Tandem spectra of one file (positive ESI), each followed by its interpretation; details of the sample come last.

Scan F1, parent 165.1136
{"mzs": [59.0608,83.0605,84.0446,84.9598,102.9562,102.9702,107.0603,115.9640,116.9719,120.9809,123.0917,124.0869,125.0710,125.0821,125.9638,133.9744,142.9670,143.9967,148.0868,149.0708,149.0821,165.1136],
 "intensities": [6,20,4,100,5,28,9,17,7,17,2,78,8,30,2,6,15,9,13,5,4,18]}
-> Ion formula probably C8H13N4+. Some main peaks are unassigned, so the spectrum may be mixed. RT = 8.1 min

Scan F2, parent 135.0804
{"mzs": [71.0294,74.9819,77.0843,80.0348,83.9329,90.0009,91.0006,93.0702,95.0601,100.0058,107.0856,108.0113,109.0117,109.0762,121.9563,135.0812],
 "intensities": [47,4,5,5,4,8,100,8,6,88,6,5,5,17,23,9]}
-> The ion is C9H11O+. May be an in-source fragment. Some main peaks are unassigned, so the spectrum may be mixed. RT = 6.9 min

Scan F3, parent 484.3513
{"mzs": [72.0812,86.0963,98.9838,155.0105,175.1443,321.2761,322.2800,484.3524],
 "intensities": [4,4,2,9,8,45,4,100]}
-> Fragments with one fitting formula: 86.0963 C5H12N+, 72.0812 C4H10N+. RT = 7.0 min

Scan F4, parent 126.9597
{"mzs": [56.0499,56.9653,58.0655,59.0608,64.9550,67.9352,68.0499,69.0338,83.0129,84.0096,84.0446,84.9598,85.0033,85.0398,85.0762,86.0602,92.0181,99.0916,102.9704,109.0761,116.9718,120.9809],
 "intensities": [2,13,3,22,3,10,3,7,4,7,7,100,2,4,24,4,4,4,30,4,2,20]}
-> Not annotated. RT = 7.7 min

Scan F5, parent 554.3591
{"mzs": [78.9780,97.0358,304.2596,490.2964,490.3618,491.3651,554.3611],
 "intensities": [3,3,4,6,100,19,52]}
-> Tentative formulas, best first: C32H48N3O5+ (84% of fragment height). RT = 6.2 min

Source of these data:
Organism: Rattus norvegicus
Acquired on: maXis
Material: feces
Method: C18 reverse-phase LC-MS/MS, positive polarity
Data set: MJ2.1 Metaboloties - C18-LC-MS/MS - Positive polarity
